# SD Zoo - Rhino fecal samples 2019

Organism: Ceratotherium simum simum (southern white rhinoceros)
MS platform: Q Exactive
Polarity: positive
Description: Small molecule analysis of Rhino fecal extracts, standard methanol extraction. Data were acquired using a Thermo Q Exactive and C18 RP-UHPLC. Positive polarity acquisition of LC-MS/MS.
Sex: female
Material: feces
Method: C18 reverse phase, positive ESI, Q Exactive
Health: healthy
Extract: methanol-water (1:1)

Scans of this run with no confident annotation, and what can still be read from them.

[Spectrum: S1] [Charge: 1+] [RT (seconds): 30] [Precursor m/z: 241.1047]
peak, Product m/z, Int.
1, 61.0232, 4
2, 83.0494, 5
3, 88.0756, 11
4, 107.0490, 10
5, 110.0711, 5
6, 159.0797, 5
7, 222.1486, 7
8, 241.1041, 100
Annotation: Tentative composition C10H18NaO5+. Another ion of the same compound would help confirm this.

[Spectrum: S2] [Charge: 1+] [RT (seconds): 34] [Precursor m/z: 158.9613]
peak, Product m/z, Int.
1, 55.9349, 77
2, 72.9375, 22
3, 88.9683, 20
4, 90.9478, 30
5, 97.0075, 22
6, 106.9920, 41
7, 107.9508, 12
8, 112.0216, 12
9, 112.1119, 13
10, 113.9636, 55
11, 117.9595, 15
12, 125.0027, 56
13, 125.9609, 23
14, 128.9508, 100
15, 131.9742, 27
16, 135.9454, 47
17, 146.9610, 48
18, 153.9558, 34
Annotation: Likely inorganic or metal-containing ion. Estimated probability 0.80.

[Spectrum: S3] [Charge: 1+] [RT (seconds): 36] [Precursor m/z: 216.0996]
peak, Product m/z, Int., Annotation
1, 72.0809, 7, C4H10N+
2, 116.0703, 10, C5H10NO2+
3, 122.1059, 5, 
4, 149.8248, 4, 
5, 152.0333, 4, 
6, 157.0261, 100, C8H6NaO2+ loss of C3H9N
7, 158.0299, 6, 
8, 159.8508, 5, 
9, 198.1133, 5, 
10, 198.2094, 5, 
11, 216.1000, 18, precursor
Annotation: Composition C11H15NNaO2+; not identified further. This scan alone may not settle the call. Estimated probability 0.91.

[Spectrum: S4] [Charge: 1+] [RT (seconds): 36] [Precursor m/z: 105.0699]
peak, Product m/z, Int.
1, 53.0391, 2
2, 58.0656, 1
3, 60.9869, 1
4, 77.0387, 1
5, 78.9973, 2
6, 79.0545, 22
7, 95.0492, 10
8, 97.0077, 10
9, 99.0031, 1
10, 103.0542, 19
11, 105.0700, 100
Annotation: Composition C8H9+; not identified further.

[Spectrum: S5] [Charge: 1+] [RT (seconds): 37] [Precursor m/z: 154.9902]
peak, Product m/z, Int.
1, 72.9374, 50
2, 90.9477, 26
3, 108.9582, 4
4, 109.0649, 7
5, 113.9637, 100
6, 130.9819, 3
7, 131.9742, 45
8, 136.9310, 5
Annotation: Likely inorganic or metal-containing ion. Estimated probability 0.80.

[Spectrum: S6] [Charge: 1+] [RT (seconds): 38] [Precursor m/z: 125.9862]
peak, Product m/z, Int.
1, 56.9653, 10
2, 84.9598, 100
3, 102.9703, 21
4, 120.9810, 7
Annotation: Probably not a sample metabolite as such: calcium adduct ion, CaC3H4NO2+. Estimated probability 0.65.

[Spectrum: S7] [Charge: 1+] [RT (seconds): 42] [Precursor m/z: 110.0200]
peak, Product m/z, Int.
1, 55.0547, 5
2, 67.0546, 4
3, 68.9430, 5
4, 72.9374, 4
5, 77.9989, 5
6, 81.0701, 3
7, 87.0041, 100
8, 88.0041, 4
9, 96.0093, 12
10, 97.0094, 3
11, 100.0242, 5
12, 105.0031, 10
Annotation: Probably not a sample metabolite as such: magnesium adduct ion, MgC2H4N3O+. Estimated probability 0.91.

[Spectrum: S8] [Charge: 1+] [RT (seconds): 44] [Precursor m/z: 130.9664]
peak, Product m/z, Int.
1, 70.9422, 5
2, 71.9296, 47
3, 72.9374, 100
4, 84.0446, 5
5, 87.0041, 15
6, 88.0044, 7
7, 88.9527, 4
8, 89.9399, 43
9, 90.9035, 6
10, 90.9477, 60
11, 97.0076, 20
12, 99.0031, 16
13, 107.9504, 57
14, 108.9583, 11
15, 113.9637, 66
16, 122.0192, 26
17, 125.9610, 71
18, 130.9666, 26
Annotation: Likely inorganic or metal-containing ion. Estimated probability 0.80.

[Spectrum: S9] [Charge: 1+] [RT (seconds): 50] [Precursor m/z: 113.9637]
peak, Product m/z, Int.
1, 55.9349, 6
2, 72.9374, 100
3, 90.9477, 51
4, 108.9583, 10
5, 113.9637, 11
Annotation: Probably not a sample metabolite as such: iron adduct ion, FeC2H4NO+. Estimated probability 0.97.

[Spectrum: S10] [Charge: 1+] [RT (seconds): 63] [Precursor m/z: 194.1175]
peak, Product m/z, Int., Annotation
1, 58.0656, 15, C3H8N+
2, 84.9598, 7, 
3, 105.0700, 2, 
4, 107.0489, 3, C7H7O+ loss of C4H9NO
5, 135.0440, 57, C8H7O2+ loss of C3H9N
6, 136.0475, 3, 
7, 188.9241, 2, 
8, 194.1175, 100, precursor
Annotation: [M]+ of C11H16NO2; best candidate, uncertain: (4-carboxyphenyl)methyl-trimethylazanium, C[N+](C)(C)Cc1ccc(C(=O)O)cc1. Estimated probability 0.56.
Structure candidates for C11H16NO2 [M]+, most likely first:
- (4-carboxyphenyl)methyl-trimethylazanium, C[N+](C)(C)Cc1ccc(C(=O)O)cc1: 0.56
- (3-carboxyphenyl)methyl-trimethylazanium, C[N+](C)(C)Cc1cccc(C(=O)O)c1: 0.06
- something else: 0.38

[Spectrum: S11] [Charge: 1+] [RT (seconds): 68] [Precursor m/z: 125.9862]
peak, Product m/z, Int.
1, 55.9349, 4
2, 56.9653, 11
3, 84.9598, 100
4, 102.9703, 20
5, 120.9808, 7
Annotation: Probably not a sample metabolite as such: calcium adduct ion, CaC3H4NO2+. Estimated probability 0.65.

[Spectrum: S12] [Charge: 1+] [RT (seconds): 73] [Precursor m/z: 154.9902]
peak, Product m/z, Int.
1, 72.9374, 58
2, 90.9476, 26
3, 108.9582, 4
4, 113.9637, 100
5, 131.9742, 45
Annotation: Likely inorganic or metal-containing ion. Estimated probability 0.80.

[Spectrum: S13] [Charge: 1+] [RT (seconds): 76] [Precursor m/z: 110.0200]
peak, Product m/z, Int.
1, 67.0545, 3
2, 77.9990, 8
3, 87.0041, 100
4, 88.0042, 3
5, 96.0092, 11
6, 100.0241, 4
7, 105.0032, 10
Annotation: Probably not a sample metabolite as such: magnesium adduct ion, MgC2H4N3O+. This scan alone may not settle the call. Estimated probability 0.90.

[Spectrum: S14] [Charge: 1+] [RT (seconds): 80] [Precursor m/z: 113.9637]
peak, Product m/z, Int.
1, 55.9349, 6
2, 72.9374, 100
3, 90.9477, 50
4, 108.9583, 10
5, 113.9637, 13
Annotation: Probably not a sample metabolite as such: iron adduct ion, FeC2H4NO+. Estimated probability 0.97.

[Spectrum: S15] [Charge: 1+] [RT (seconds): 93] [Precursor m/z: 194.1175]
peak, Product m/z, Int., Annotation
1, 58.0656, 17, C3H8N+
2, 84.9598, 7, 
3, 107.0489, 2, 
4, 135.0440, 59, C8H7O2+ loss of C3H9N
5, 136.0476, 2, 
6, 188.9254, 2, 
7, 194.1176, 100, precursor
Annotation: [M]+ of C11H16NO2; best candidate, uncertain: (4-carboxyphenyl)methyl-trimethylazanium, C[N+](C)(C)Cc1ccc(C(=O)O)cc1. Estimated probability 0.56.
Structure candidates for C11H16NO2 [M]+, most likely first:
- (4-carboxyphenyl)methyl-trimethylazanium, C[N+](C)(C)Cc1ccc(C(=O)O)cc1: 0.56
- (3-carboxyphenyl)methyl-trimethylazanium, C[N+](C)(C)Cc1cccc(C(=O)O)c1: 0.06
- something else: 0.38
